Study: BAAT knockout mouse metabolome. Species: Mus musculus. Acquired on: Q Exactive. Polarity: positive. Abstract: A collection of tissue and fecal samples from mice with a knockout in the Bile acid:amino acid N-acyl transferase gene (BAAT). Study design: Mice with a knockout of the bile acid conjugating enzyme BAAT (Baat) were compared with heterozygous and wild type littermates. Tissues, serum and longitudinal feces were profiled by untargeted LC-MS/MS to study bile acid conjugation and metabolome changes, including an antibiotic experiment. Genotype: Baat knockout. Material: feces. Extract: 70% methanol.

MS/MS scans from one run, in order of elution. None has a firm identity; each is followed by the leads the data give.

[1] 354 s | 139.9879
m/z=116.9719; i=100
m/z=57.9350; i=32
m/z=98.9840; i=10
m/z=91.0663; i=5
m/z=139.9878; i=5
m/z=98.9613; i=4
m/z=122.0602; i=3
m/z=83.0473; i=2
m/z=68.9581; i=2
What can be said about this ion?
Likely inorganic or metal-containing ion.

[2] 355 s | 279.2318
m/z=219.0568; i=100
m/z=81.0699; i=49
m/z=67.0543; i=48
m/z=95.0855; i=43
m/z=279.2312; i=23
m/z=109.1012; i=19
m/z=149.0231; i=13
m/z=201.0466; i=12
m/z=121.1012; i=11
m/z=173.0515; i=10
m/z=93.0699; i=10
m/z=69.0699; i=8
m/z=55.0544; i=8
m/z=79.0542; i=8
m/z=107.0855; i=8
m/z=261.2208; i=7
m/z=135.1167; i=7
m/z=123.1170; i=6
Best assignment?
Composition C18H31O2+; not identified further.
Annotated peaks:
  55.0544 C4H7+
  67.0543 C5H7+
  69.0699 C5H9+
  79.0542 C6H7+
  81.0699 C6H9+ (C12H22O2 lost)
  93.0699 C7H9+ (C11H22O2 lost)
  95.0855 C7H11+ (C11H20O2 lost)
  107.0855 C8H11+ (C10H20O2 lost)
  109.1012 C8H13+ (C10H18O2 lost)
  121.1012 C9H13+ (C9H18O2 lost)
  123.1170 C9H15+ (C9H16O2 lost)
  135.1167 C10H15+ (C8H16O2 lost)
  261.2208 C18H29O+ (H2O lost)
  279.2312 precursor

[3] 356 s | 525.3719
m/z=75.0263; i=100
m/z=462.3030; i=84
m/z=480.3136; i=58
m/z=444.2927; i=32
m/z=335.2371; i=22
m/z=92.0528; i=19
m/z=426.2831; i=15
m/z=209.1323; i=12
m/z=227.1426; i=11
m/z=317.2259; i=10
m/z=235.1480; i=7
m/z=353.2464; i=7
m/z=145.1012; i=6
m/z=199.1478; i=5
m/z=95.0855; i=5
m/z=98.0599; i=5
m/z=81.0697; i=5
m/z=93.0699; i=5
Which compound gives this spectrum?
Neutral losses: C2H7N to 480.3136. Tentative formulas, best first: C29H53N2O4S+ (score 0.85, explains 100%). If C29H53N2O4S+: fragments: 480.3136 C27H46NO4S+, 462.3030 C27H44NO3S+, 444.2927 C27H42NO2S+, 426.2831 C27H40NOS+, 353.2464 C16H37N2O4S+, 335.2371 C16H35N2O3S+, 317.2259 C16H33N2O2S+, 227.1426 C16H19O+, 199.1478 C15H19+, 145.1012 C11H13+, 98.0599 C5H8NO+, 95.0855 C7H11+, 93.0699 C7H9+, 92.0528 C3H10NS+, 81.0697 C6H9+, 75.0263 C3H7S+.

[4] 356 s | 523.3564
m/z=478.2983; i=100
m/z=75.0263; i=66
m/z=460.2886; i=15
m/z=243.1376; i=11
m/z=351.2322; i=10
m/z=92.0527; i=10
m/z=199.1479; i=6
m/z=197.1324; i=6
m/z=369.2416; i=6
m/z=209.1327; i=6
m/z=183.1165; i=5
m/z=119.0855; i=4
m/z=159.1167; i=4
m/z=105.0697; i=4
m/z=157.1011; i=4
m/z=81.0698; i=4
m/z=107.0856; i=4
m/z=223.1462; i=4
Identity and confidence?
Neutral losses: C2H7N to 478.2983. Tentative formulas, best first: C29H51N2O4S+ (score 0.59, explains 88%). If C29H51N2O4S+: fragment formulas: 478.2983 C27H44NO4S+, 460.2886 C27H42NO3S+, 243.1376 C16H19O2+, 199.1479 C15H19+, 197.1324 C15H17+, 183.1165 C14H15+, 159.1167 C12H15+, 119.0855 C9H11+, 105.0697 C8H9+, 92.0527 C3H10NS+, 75.0263 C3H7S+.

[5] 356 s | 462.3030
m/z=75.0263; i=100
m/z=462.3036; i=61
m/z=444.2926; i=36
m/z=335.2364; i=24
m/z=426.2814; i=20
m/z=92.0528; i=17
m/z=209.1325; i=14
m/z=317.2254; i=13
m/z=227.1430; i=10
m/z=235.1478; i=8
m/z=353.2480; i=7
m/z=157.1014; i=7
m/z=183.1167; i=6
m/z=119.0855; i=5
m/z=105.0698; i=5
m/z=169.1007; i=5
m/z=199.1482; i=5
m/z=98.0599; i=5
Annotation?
Ion formula probably C27H44NO3S+.
Annotated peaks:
  75.0263 C3H7S+
  92.0528 C3H10NS+
  98.0599 C5H8NO+
  105.0698 C8H9+
  119.0855 C9H11+
  157.1014 C12H13+
  169.1007 C13H13+
  183.1167 C14H15+
  199.1482 C15H19+
  209.1325 C16H17+
  227.1430 C16H19O+
  235.1478 C18H19+
  317.2254 C24H29+ (C3H15NO3S lost)
  335.2364 C24H31O+ (C3H13NO2S lost)
  353.2480 C24H33O2+ (C3H11NOS lost)
  426.2814 C27H40NOS+ (2 H2O lost)
  444.2926 C27H42NO2S+ (H2O lost)
  462.3036 precursor

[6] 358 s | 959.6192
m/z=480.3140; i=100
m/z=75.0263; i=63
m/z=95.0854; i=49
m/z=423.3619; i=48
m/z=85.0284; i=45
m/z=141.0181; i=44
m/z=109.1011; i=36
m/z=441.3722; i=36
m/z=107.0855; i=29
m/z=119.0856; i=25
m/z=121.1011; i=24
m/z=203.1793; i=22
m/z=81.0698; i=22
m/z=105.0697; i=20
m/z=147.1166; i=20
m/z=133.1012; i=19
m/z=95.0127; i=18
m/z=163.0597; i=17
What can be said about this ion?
Ion C54H91N2O8S2+, likely [2M+H]+ of C27H45NO4S; structure open. This ion alone may not settle the call.
Annotated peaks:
  75.0263 C3H7S+
  81.0698 C6H9+
  85.0284 C4H5O2+
  95.0127 C5H3O2+
  95.0854 C7H11+
  105.0697 C8H9+
  107.0855 C8H11+
  109.1011 C8H13+
  119.0856 C9H11+
  121.1011 C9H13+
  133.1012 C10H13+
  141.0181 C6H5O4+
  147.1166 C11H15+
  163.0597 C6H11O5+
  203.1793 C15H23+
  423.3619 C30H47O+
  441.3722 C30H49O2+
  480.3140 C27H46NO4S+

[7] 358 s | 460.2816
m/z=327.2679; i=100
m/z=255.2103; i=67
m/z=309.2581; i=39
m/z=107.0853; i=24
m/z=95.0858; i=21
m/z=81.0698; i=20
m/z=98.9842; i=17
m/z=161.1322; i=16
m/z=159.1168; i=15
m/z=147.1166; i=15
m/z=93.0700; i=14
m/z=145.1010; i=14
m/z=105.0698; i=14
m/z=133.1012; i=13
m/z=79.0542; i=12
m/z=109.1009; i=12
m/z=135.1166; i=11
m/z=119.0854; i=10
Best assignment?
By mass alone: 161.1322 C12H17+, 159.1168 C12H15+, 147.1166 C11H15+, 145.1010 C11H13+, 135.1166 C10H15+, 133.1012 C10H13+, 119.0854 C9H11+, 109.1009 C8H13+, 107.0853 C8H11+, 105.0698 C8H9+, 95.0858 C7H11+, 93.0700 C7H9+, 81.0698 C6H9+, 79.0542 C6H7+. Tentative formulas, best first: C23H43NO6P+ (score 0.43, explains 100%).

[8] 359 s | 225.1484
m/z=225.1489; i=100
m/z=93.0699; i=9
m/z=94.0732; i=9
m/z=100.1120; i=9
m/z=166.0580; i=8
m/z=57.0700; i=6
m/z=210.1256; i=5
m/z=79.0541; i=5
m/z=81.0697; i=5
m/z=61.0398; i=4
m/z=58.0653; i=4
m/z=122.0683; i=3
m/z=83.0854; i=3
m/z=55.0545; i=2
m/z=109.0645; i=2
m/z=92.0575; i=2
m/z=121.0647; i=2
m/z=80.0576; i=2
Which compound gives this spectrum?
Ion C13H21O3+, likely [M+H]+ of C13H20O3; structure open.
Annotated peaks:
  55.0545 C4H7+ (C9H14O3 lost)
  57.0700 C4H9+ (C9H12O3 lost)
  79.0541 C6H7+ (C7H14O3 lost)
  81.0697 C6H9+ (C7H12O3 lost)
  83.0854 C6H11+ (C7H10O3 lost)
  93.0699 C7H9+ (C6H12O3 lost)
  109.0645 C7H9O+ (C6H12O2 lost)
  121.0647 C8H9O+ (C5H12O2 lost)
  210.1256 C12H18O3+•
  225.1489 precursor
